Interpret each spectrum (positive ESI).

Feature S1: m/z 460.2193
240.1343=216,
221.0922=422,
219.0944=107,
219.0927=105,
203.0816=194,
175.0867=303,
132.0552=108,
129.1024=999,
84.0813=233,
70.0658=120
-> Likely formula C22H29N5O6 ([M+H]+, ion C22H30N5O6+). Likely class: Carboxylic acids and derivatives. Estimated probability 0.89. It comes off at 6.9 min.
Peak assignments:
  70.0658: C4H8N+
  84.0813: C5H10N+
  129.1024: C6H13N2O+
  132.0552: C7H6N3+
  175.0867: C10H11N2O+
  203.0816: C11H11N2O2+
  219.0927: C15H11N2+
  221.0922: C11H13N2O3+
  240.1343: C11H18N3O3+
Possible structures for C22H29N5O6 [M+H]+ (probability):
  NCCCCC(NC(=O)C1CCC(=O)N1)C(=O)NC(Cc1c[nH]c2ccc(O)cc12)C(=O)O (in silico) 0.17
  NCCCCC(NC(=O)C1CCC(=O)N1)C(=O)NC(CC1C(=O)Nc2ccccc21)C(=O)O (in silico) 0.03
  other 0.80

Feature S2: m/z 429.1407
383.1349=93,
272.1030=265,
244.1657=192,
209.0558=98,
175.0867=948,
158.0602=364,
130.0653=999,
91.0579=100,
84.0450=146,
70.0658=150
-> Ion formula probably C20H21N4O7+. Another ion of the same compound would help confirm this. Estimated probability 0.71. It comes off at 7.0 min.
Peak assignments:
  70.0658: C4H8N+
  84.0450: C4H6NO+
  130.0653: C9H8N+
  158.0602: C10H8NO+
  175.0867: C10H11N2O+
  209.0558: C9H9N2O4+
  272.1030: C14H14N3O3+ loss of C6H7NO4
  383.1349: C19H19N4O5+ loss of CH2O2

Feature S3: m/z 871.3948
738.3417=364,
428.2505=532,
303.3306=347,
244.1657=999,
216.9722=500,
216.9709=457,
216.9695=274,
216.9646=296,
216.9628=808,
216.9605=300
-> No annotation. It comes off at 6.8 min.

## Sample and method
Sample origin: Vipera
Acquired on: Q Exactive HF
Preparation in this study: Venom samples analysed native or reduced with TCEP; top-down LC-MS/MS on Q Exactive HF.
Treatment: native (not reduced)
Material: venom
Dataset: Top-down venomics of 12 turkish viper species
